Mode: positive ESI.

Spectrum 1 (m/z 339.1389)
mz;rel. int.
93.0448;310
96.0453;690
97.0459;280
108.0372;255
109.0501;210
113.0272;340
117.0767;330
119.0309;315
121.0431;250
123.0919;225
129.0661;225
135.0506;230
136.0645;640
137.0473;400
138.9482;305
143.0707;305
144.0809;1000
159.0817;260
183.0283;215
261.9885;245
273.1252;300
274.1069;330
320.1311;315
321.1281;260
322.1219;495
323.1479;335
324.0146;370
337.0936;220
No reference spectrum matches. No formula scored well. Precursor loses H2O to 321.1281. Small ions: 123.0919 C7H11N2+. Observed at 2.2 min.

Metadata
Organism: Bacillus
Instrument: micrOTOF-Q II
Medium: A1 liquid medium
Method: C18 reverse phase, ESI positive, micrOTOF-Q II
Insecticidal activity class: C
Setting: marine, Antarctica
Extract: ethyl acetate
Material: bacterial culture extract
Title: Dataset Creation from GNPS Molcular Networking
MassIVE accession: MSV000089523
